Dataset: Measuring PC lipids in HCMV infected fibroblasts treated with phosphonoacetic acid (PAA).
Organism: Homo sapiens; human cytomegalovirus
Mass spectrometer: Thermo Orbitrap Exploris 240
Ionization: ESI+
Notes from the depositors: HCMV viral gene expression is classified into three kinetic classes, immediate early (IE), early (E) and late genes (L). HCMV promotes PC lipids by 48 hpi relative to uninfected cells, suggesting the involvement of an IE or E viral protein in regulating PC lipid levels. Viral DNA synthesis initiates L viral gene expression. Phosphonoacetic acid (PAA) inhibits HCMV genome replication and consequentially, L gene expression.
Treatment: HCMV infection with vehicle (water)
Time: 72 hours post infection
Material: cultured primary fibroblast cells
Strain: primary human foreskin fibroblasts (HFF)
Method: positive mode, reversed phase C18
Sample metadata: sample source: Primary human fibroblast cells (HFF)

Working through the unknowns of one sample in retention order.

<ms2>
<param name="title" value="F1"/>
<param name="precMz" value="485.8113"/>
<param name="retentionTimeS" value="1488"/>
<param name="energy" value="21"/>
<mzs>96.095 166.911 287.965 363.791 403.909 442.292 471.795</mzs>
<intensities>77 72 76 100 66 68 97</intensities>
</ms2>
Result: Reads as inorganic or metal-containing ion. (p = 0.65)

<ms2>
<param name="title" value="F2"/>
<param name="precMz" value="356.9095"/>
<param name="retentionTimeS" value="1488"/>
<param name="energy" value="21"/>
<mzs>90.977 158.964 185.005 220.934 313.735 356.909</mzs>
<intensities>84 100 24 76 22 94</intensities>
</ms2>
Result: Reads as inorganic or metal-containing ion. (p = 0.65)

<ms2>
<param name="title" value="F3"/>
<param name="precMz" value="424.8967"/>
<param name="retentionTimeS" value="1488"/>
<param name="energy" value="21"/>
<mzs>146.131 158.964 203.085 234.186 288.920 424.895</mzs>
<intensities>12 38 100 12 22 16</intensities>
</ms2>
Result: Reads as inorganic or metal-containing ion. This scan alone may not settle the call. (p = 0.78)

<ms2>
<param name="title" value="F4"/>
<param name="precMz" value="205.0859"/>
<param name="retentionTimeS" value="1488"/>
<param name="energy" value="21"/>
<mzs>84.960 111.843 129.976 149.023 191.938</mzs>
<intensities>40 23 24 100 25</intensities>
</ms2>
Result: Ion formula probably C12H13O3+.

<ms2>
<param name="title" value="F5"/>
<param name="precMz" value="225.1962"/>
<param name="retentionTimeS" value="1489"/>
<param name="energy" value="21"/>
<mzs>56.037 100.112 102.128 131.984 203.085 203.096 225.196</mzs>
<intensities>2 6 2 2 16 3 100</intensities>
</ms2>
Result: Ion formula probably C13H25N2O+.

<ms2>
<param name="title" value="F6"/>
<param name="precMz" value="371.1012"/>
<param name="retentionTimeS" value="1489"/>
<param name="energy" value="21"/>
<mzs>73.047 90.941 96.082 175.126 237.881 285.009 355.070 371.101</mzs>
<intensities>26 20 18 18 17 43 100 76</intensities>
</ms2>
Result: Reads as siloxane background ion. (p = 0.95)

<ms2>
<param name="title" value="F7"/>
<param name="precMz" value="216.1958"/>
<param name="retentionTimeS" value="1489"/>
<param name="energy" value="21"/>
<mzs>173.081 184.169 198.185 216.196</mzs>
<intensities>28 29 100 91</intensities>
<label>"" "C11H22NO+" "C12H24NO+" "C12H26NO2+ (precursor)"</label>
</ms2>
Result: Ion C12H26NO2+, likely [M+H]+ of C12H25NO2; structure open. (p = 0.90)

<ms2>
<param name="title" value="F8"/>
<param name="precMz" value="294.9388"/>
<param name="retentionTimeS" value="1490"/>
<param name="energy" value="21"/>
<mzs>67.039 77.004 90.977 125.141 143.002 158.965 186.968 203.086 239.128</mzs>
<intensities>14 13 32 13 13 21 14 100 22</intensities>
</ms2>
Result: Reads as salt cluster ion (C4O4F6Na3+). (p = 0.96)

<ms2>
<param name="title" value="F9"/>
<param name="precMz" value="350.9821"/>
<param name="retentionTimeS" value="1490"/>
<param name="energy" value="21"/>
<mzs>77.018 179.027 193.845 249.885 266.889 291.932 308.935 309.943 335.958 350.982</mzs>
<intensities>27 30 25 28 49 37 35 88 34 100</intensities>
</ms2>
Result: Reads as inorganic or metal-containing ion. (p = 0.80)

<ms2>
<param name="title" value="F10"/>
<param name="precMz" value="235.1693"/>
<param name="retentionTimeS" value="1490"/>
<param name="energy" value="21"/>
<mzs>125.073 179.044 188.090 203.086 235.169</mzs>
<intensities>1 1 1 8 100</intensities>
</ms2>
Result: Ion formula probably C15H23O2+. This scan alone may not settle the call.

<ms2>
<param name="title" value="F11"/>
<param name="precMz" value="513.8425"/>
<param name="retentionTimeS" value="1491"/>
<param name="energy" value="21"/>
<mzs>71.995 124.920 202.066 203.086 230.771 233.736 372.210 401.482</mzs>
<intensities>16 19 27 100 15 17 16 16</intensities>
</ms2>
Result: Reads as inorganic or metal-containing ion. This scan alone may not settle the call. (p = 0.78)

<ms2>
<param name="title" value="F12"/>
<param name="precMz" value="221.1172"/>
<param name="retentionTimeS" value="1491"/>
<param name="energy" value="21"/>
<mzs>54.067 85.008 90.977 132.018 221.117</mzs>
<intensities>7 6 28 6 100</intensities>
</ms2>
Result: Ion formula C13H17O3+; adduct and structure open. May be an in-source fragment. The spectrum may be mixed.

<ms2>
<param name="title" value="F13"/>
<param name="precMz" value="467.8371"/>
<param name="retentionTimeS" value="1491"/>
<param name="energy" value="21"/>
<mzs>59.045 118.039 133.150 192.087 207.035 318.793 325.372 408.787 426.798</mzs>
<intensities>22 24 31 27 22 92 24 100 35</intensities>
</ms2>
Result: Reads as inorganic or metal-containing ion. This scan alone may not settle the call. (p = 0.78)

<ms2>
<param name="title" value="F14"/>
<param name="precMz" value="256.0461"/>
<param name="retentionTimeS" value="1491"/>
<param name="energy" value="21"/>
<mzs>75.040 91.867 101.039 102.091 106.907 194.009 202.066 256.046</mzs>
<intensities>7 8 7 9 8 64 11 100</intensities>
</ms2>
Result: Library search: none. Ranked ion formulas (unconfirmed): C11H14NO2S2+ 0.23. The spectrum may be mixed.

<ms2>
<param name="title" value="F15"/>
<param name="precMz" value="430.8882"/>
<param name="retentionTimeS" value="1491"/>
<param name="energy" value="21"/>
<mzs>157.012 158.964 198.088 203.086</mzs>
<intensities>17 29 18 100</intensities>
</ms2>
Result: Reads as inorganic or metal-containing ion. This scan alone may not settle the call. (p = 0.78)
